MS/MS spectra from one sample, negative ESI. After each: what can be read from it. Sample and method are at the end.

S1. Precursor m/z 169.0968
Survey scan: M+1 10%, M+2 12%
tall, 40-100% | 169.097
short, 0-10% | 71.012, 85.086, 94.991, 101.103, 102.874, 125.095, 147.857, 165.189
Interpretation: Ion formula probably C8H13N2O2-. This scan alone may not settle the call. Eluted at 1263 s. Collision energy 35.

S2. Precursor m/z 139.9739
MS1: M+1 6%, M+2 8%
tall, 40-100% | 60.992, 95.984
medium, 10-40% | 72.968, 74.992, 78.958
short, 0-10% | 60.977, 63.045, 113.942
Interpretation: Losses from the precursor: CO2 to 95.984. Eluted at 1176 s. Collision energy 35.

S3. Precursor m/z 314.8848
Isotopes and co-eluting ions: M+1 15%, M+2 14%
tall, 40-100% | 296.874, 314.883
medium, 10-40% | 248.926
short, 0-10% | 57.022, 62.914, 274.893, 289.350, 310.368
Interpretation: Likely inorganic or metal-containing ion. This scan alone may not settle the call. Eluted at 1045 s. Collision energy 35.

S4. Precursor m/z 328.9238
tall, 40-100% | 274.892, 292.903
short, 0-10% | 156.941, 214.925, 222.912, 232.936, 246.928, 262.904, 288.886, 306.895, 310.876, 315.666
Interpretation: Likely inorganic or metal-containing ion. Eluted at 1312 s. Collision energy 35.

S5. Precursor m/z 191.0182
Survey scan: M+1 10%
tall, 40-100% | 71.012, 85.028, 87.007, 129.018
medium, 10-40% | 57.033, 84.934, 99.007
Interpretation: The ion is C6H7O7-. Much of the strong signal is not assigned to this ion. Eluted at 178 s. Collision energy 35.

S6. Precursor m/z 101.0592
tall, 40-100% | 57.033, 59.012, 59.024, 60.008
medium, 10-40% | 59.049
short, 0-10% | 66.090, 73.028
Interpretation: Losses from the precursor: C3H6 to 59.012. The spectrum may be mixed. Eluted at 362 s. Collision energy 35.

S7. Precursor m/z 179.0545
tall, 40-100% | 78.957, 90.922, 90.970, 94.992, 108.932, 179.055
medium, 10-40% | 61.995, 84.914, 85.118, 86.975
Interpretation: Ion formula probably C6H11O6-. Another ion of the same compound would help confirm this. Much of the strong signal is not assigned to this ion. The spectrum may be mixed. Eluted at 1170 s. Collision energy 35.

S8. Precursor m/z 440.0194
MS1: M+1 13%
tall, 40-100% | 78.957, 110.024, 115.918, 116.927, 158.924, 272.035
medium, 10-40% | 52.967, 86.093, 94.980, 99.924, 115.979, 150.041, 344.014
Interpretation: Likely inorganic or metal-containing ion. This scan alone may not settle the call. Eluted at 744 s. Collision energy 35.

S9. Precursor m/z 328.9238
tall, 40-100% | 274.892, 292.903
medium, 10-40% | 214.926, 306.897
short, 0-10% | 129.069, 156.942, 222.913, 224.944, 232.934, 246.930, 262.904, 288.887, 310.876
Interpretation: Likely inorganic or metal-containing ion. Eluted at 1038 s. Collision energy 35.

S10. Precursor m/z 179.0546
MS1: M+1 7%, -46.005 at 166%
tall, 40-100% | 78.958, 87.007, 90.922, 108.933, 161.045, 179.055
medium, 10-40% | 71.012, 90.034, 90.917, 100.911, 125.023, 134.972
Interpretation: The ion is C6H11O6-. This scan alone may not settle the call. Much of the strong signal is not assigned to this ion. Eluted at 682 s. Collision energy 35.

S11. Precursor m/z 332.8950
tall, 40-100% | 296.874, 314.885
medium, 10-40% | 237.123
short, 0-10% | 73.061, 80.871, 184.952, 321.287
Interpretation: Likely inorganic or metal-containing ion. Eluted at 997 s. Collision energy 35.

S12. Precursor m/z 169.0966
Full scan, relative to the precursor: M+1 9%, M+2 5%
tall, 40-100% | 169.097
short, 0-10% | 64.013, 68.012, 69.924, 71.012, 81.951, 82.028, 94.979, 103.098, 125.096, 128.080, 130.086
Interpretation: Ion formula probably C8H13N2O2-. The call may need more than this one scan. Eluted at 290 s. Collision energy 35.

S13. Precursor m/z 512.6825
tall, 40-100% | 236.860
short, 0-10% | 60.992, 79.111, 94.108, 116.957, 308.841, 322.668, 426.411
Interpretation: Likely inorganic or metal-containing ion. Eluted at 1149 s. Collision energy 35.

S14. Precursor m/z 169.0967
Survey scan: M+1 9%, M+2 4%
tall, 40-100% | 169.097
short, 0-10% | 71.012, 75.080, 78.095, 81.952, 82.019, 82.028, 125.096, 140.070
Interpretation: Ion formula probably C8H13N2O2-. The call may need more than this one scan. Eluted at 61 s. Collision energy 35.

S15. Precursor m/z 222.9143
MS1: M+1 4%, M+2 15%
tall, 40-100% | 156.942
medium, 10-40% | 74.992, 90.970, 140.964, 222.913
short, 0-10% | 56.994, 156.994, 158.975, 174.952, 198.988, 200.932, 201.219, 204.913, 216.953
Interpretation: Likely inorganic or metal-containing ion. Eluted at 1215 s. Collision energy 35.

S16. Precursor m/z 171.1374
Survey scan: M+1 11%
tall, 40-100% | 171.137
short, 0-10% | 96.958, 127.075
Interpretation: The ion is C10H19O2-. This scan alone may not settle the call. Eluted at 99 s. Collision energy 35.

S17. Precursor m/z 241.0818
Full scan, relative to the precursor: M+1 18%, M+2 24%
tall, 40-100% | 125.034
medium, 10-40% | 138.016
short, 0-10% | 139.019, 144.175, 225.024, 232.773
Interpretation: [M-H]- of C10H14N2O5; best candidate, uncertain: Thymidine, Cc1cn(C2CC(O)C(CO)O2)c(=O)[nH]c1=O. Eluted at 180 s. Collision energy 35.

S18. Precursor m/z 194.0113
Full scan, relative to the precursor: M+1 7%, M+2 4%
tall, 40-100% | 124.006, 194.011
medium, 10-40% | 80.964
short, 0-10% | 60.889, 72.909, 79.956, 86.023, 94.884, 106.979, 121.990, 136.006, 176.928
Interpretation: C5H8NO5S-; most likely C5H9NO5S as [M-H]-. No structure assigned. Eluted at 190 s. Collision energy 35.

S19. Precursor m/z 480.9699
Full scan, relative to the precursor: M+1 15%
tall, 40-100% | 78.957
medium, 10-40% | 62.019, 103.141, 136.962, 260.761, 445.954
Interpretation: Likely inorganic or metal-containing ion. Eluted at 585 s. Collision energy 35.

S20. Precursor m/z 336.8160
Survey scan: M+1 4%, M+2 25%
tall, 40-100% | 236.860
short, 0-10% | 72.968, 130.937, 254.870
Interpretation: Likely inorganic or metal-containing ion. Eluted at 1121 s. Collision energy 35.

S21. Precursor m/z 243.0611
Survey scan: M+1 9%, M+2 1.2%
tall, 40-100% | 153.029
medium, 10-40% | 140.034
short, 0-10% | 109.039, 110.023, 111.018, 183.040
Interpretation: C9H12N2O6, seen as [M-H]-; assigned to Pseudouridine, O=c1[nH]cc(C2OC(CO)C(O)C2O)c(=O)[nH]1. Eluted at 339 s. Collision energy 35.

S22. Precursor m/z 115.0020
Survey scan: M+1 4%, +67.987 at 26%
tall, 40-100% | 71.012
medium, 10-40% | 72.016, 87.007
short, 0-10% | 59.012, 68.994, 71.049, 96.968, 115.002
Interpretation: Losses from the precursor: CO to 87.007, CO2 to 71.012. Eluted at 476 s. Collision energy 35.

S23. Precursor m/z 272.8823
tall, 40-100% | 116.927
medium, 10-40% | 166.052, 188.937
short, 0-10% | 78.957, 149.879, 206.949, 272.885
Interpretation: Likely inorganic or metal-containing ion. Eluted at 861 s. Collision energy 35.

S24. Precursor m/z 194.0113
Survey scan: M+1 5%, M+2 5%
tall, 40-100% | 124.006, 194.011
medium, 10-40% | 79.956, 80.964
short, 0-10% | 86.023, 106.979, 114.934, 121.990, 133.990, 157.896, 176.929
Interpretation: C5H8NO5S-; most likely C5H9NO5S as [M-H]-. No structure assigned. Eluted at 152 s. Collision energy 35.

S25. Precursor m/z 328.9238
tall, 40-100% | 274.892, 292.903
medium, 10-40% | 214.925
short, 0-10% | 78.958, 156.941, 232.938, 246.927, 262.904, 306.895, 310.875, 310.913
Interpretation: Likely inorganic or metal-containing ion. Eluted at 867 s. Collision energy 35.

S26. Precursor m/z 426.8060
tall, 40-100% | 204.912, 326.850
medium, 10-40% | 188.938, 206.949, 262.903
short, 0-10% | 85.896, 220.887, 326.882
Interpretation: Likely inorganic or metal-containing ion. Eluted at 1121 s. Collision energy 35.

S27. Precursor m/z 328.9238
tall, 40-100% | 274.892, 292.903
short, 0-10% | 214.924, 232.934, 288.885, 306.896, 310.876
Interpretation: Likely inorganic or metal-containing ion. Eluted at 1014 s. Collision energy 35.

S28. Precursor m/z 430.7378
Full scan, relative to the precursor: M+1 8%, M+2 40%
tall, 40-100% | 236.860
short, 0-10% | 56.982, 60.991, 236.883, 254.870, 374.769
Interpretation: Likely inorganic or metal-containing ion. Eluted at 1163 s. Collision energy 35.

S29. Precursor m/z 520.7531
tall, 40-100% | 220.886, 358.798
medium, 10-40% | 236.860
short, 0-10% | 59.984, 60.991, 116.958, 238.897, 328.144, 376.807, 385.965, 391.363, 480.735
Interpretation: Likely inorganic or metal-containing ion. Eluted at 1138 s. Collision energy 35.

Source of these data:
Species: Mus musculus
Instrument: Thermo Q Exactive Orbitrap
Run details: treatment: 13C-glucose infusion of dam for 3 hours; health: normal pregnancy (euglycemic); time: embryonic day 15; genotype: wild type dam; material: fetal brain
Dataset: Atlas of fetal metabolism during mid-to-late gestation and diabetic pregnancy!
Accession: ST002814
